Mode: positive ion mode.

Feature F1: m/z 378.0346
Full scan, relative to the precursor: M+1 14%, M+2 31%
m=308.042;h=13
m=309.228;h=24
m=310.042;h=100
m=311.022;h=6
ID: Reads as inorganic or metal-containing ion. A better scan would help confirm this. RT 603 s. CE 35.

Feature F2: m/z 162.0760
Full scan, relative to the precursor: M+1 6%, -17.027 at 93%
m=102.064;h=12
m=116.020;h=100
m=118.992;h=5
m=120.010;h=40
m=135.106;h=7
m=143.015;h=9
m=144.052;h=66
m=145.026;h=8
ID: Best ion formula, uncertain: C6H12NO4+. This ion alone may not settle the call. Some main peaks are unassigned, so the spectrum may be mixed. RT 603 s. CE 35.

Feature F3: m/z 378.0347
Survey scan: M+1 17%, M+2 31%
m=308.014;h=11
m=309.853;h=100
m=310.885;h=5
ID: Reads as inorganic or metal-containing ion. A better scan would help confirm this. RT 605 s. CE 35.

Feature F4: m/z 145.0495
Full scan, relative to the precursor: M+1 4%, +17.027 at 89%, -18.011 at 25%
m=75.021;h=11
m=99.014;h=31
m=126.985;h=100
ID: Best ion formula, uncertain: C6H9O4+. A better scan would help confirm this. Some main peaks are unassigned, so the spectrum may be mixed. RT 606 s. CE 35.

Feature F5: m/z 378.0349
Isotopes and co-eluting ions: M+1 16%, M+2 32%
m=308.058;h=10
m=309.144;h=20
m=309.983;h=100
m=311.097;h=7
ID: Reads as inorganic or metal-containing ion. A better scan would help confirm this. RT 607 s. CE 35.

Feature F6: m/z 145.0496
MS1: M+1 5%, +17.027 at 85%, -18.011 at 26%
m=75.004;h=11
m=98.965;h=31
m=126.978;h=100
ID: Best ion formula, uncertain: C6H9O4+. A better scan would help confirm this. Some main peaks are unassigned, so the spectrum may be mixed. RT 607 s. CE 35.

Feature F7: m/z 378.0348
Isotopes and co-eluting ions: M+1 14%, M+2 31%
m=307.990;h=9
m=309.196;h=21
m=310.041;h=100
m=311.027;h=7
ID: Reads as inorganic or metal-containing ion. A better scan would help confirm this. RT 609 s. CE 35.

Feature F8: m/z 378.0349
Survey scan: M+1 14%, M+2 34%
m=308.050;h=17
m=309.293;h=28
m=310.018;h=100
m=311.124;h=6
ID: Reads as inorganic or metal-containing ion. A better scan would help confirm this. RT 611 s. CE 35.

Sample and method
Listed for the study as a whole: Jatropha curcas, blank sample
Acquired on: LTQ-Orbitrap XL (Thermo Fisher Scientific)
Sample: dev stage: stage 1 (female flower-buds); isolate: KDRI2022_SE15_JC0001; tissue: fruit; organism: Jatropha curcas
Data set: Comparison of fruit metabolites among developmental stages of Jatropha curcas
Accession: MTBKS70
